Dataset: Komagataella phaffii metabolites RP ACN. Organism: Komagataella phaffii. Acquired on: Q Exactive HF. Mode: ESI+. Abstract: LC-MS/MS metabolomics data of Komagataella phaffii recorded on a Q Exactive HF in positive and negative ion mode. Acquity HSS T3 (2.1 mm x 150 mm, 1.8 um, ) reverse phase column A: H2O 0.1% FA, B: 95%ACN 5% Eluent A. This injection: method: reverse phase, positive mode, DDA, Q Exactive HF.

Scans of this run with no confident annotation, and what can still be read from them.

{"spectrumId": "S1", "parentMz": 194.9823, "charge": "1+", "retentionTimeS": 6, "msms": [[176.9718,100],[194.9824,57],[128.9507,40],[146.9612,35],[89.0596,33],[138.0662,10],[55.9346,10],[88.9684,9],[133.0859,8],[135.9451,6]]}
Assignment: Likely inorganic or metal-containing ion. Estimated probability 0.80.

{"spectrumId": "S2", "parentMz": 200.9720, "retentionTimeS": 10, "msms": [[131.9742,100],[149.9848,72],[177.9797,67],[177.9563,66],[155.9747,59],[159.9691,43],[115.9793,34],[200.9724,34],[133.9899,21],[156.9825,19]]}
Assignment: Likely inorganic or metal-containing ion. Estimated probability 0.80.

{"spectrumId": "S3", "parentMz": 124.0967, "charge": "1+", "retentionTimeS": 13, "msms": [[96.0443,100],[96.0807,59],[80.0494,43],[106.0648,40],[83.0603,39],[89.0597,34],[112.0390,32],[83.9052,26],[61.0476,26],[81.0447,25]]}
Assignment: Neutral losses: H2O + NH3 to 89.0597. No formula scored well. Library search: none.

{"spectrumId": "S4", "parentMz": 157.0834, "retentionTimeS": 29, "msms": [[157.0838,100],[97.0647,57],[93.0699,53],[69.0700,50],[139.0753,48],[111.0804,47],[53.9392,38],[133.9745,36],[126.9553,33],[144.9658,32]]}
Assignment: The ion is C6H14NaO3+. This ion alone may not settle the call.

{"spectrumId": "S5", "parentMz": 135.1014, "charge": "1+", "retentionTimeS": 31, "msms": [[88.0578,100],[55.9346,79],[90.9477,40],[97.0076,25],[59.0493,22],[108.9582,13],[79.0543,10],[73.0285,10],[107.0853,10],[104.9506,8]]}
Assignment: The ion is C6H15O3+. This ion alone may not settle the call. Much of the strong signal is not assigned to this ion.

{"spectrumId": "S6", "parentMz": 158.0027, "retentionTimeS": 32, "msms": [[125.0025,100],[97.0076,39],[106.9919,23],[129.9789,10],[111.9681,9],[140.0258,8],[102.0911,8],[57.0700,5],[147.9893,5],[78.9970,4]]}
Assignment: No formula scored well. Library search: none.

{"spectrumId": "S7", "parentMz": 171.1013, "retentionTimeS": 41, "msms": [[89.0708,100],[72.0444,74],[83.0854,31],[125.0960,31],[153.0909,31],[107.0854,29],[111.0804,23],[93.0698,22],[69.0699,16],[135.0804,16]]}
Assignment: Likely formula C9H14O3 ([M+H]+, ion C9H15O3+). Estimated probability 0.82.
Peak assignments: 153.0909 C9H13O2+ | 135.0804 C9H11O+ | 125.0960 C8H13O+ | 111.0804 C7H11O+ | 107.0854 C8H11+ | 93.0698 C7H9+ | 83.0854 C6H11+ | 69.0699 C5H9+

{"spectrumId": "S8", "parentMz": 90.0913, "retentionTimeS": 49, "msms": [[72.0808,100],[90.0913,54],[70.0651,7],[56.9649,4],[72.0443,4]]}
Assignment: [M+H]+ of C4H11NO; a weak lead is Dimethylethanolamine, CN(C)CCO or something close to it. Class: Organonitrogen compounds. Estimated probability 0.52.
Peak assignments: 90.0913 C4H12NO+ precursor | 72.0808 C4H10N+
Structure candidates for C4H11NO [M+H]+, most likely first: Dimethylethanolamine, CN(C)CCO 0.45 | other 0.55

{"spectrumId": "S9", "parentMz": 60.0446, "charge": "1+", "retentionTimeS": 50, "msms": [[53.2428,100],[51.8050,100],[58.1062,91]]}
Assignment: The ion is C2H6NO+. Possibly formed in the source. Much of the strong signal is not assigned to this ion.

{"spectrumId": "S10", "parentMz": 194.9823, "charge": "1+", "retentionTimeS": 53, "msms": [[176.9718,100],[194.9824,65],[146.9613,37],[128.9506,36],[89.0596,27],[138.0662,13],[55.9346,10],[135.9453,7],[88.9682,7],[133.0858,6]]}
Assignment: Likely inorganic or metal-containing ion. Estimated probability 0.80.

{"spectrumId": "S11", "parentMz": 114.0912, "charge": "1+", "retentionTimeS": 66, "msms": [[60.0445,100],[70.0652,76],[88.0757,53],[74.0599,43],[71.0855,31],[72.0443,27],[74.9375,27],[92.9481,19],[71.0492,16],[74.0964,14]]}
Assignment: Ion formula probably C6H12NO+. This spectrum alone may not be enough to confirm it. Estimated probability 0.84.
Peak assignments: 88.0757 C4H10NO+ | 74.0599 C3H8NO+ | 72.0443 C3H6NO+ | 71.0855 C5H11+ | 71.0492 C4H7O+ | 70.0652 C4H8N+ | 60.0445 C2H6NO+
Structure candidates for C6H11NO [M+H]+, most likely first: 2,4,5-trimethyl-2,5-dihydro-1,3-oxazole, CC1=NC(C)OC1C 0.14 | other 0.86

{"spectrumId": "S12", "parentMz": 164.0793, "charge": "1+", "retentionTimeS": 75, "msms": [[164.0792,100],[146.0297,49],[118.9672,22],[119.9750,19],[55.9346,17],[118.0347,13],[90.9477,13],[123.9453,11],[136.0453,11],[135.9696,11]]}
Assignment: The ion is C6H11N3NaO+. This ion alone may not settle the call. Much of the strong signal is not assigned to this ion.

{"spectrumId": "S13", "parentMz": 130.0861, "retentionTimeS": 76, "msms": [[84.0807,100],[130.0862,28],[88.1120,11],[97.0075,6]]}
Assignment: Likely formula C6H11NO2 ([M+H]+, ion C6H12NO2+). Estimated probability 0.88.
Peak assignments: 130.0862 C6H12NO2+ precursor | 84.0807 C5H10N+

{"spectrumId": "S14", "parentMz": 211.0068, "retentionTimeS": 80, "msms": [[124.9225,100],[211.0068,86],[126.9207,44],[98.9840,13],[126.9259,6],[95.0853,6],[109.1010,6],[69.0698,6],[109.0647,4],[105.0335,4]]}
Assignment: Likely inorganic or metal-containing ion. Estimated probability 0.65.

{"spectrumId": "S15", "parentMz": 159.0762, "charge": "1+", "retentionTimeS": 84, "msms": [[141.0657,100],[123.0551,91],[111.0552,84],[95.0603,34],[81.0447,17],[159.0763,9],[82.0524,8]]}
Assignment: [M+H]+ of C6H10N2O3, probably 1-(1H-imidazol-4-yl)propane-1,2,3-triol, OCC(O)C(O)c1c[nH]cn1. Class: Azoles. Estimated probability 0.75.
Peak assignments: 159.0763 C6H11N2O3+ precursor | 141.0657 C6H9N2O2+ | 123.0551 C6H7N2O+ | 111.0552 C5H7N2O+ | 95.0603 C5H7N2+ | 81.0447 C4H5N2+
Structure candidates for C6H10N2O3 [M+H]+, most likely first: 1-(1H-imidazol-4-yl)propane-1,2,3-triol, OCC(O)C(O)c1c[nH]cn1 0.75 | other 0.25

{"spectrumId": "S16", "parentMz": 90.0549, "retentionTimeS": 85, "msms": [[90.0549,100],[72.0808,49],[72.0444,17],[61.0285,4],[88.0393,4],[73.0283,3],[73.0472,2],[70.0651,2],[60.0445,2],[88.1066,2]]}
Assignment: Likely formula C3H7NO2 ([M+H]+, ion C3H8NO2+).

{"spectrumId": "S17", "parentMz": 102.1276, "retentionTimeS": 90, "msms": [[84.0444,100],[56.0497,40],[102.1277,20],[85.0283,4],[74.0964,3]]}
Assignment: The ion is C6H16N+. This scan alone may not settle the call. Much of the strong signal is not assigned to this ion.

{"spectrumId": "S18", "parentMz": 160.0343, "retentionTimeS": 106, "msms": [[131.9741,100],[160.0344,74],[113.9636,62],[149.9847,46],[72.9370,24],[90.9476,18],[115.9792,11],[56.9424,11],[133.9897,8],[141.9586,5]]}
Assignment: Likely inorganic or metal-containing ion. Estimated probability 0.80.

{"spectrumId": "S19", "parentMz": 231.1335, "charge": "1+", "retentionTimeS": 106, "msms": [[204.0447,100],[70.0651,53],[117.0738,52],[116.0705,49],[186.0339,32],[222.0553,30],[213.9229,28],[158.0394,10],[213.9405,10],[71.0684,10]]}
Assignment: The ion is C10H19N2O4+. This ion alone may not settle the call. Much of the strong signal is not assigned to this ion.

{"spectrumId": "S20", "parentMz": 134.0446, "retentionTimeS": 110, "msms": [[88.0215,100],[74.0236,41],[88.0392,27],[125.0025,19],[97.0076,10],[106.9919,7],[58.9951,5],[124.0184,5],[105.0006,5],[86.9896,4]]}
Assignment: [M+H]+ of C4H7NO4, probably Aspartic acid, NC(CC(=O)O)C(=O)O. Much of the strong signal is not assigned to this ion.

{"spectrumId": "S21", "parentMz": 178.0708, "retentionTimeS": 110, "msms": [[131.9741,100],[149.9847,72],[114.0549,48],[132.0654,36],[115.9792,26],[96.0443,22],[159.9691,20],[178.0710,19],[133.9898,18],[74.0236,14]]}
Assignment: Likely formula C6H11NO5 ([M+H]+, ion C6H12NO5+). Much of the strong signal is not assigned to this ion.

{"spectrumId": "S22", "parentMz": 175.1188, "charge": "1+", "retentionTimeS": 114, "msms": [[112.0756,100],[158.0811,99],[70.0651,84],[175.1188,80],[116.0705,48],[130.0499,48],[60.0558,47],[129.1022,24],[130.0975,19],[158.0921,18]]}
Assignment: The ion is C6H15N4O2+.

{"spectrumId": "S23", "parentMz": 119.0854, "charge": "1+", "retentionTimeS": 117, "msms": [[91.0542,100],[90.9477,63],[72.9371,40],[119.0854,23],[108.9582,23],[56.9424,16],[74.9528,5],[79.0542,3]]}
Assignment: Ion formula probably C9H11+. This spectrum alone may not be enough to confirm it.

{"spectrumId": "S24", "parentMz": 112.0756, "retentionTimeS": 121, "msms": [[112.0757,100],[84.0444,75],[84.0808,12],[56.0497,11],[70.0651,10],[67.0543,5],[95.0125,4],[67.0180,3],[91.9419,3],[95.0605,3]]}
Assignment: Likely formula C6H9NO ([M+H]+, ion C6H10NO+). Estimated probability 0.76.
Peak assignments: 112.0757 C6H10NO+ precursor | 84.0808 C5H10N+ | 84.0444 C4H6NO+ | 70.0651 C4H8N+ | 67.0543 C5H7+ | 67.0180 C4H3O+ | 56.0497 C3H6N+

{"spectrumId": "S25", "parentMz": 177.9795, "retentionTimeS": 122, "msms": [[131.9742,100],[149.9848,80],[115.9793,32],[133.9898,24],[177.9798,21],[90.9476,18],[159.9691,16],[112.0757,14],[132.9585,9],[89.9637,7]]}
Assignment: Likely inorganic or metal-containing ion. Estimated probability 0.80.

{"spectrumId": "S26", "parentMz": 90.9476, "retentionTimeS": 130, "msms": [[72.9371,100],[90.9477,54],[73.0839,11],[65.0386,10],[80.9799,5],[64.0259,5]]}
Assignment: Neutral losses: H2O to 72.9371. No formula scored well. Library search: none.

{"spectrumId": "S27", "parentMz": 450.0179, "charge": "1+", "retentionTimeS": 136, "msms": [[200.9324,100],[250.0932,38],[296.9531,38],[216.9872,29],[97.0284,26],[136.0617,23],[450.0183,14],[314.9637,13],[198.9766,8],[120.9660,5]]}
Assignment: [M+Na]+ of C10H15N5O10P2, probably Adenosine 5'-diphosphate, Nc1ncnc2c1ncn2C1OC(COP(=O)(O)OP(=O)(O)O)C(O)C1O.

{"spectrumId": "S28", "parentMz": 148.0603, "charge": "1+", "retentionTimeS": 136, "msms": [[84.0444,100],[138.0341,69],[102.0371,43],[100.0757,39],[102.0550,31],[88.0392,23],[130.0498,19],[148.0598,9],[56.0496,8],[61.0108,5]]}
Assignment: Likely formula C5H9NO4 ([M+H]+, ion C5H10NO4+). Estimated probability 0.88.
Peak assignments: 148.0598 C5H10NO4+ precursor | 130.0498 C5H8NO3+ | 102.0550 C4H8NO2+ | 88.0392 C3H6NO2+ | 84.0444 C4H6NO+ | 56.0496 C3H6N+
Structure candidates for C5H9NO4 [M+H]+, most likely first: glutamic acid, NC(CCC(=O)O)C(=O)O 0.39 | 4-Hydroxyglutamate semialdehyde, NC(CC(O)C=O)C(=O)O 0.12 | 2,5-dihydroxypyrrolidine-2-carboxylic acid, O=C(O)C1(O)CCC(O)N1 0.05 | other 0.44

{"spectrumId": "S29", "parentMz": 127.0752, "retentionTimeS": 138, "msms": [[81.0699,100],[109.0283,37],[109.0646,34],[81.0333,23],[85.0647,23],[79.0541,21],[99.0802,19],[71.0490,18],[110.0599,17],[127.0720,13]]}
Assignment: Neutral losses: H2O to 109.0646, C2H2O to 85.0647, CH2O2 to 81.0699, C2H6O to 81.0333. Fragments with one fitting formula: 109.0646 C7H9O+, 99.0802 C6H11O+, 85.0647 C5H9O+, 81.0699 C6H9+, 81.0333 C5H5O+, 79.0541 C6H7+, 71.0490 C4H7O+. No formula scored well. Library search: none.

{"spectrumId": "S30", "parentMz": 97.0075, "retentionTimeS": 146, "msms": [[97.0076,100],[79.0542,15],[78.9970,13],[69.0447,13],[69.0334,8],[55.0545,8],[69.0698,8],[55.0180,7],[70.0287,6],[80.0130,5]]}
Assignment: Neutral losses: H2O to 78.9970. No formula scored well. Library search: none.

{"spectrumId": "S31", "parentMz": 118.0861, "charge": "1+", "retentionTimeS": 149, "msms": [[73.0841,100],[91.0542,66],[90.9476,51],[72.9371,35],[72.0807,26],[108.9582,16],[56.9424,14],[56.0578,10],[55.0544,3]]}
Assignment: Ion formula probably C5H12NO2+. Much of the strong signal is not assigned to this ion.

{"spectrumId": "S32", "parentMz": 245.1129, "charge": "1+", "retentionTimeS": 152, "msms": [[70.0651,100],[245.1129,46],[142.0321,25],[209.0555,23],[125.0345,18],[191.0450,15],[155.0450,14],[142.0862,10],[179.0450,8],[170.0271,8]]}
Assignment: Ion formula probably C10H17N2O5+. This spectrum alone may not be enough to confirm it. Estimated probability 0.63.
Peak assignments: 245.1129 C10H17N2O5+ precursor | 179.0450 C8H7N2O3+ | 155.0450 C6H7N2O3+ | 142.0862 C7H12NO2+ | 125.0345 C5H5N2O2+ | 70.0651 C4H8N+

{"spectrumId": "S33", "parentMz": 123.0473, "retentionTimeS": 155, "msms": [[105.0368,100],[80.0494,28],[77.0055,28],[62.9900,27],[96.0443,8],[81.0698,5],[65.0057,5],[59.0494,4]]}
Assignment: Neutral losses: H2O to 105.0368, C2H6O to 77.0055. Formula candidates: C4H11O2S+, score 0.86. Top candidate: [M+H]+ of C4H10O2S. If C4H11O2S+: fragment formulas: 105.0368 C4H9OS+, 77.0055 C2H5OS+, 65.0057 CH5OS+, 62.9900 CH3OS+, 59.0494 C3H7O+. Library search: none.

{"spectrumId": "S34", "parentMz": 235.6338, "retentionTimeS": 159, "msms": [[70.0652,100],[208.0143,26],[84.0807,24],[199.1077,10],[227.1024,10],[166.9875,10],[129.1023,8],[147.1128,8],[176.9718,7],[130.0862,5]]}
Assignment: No formula scored well. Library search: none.
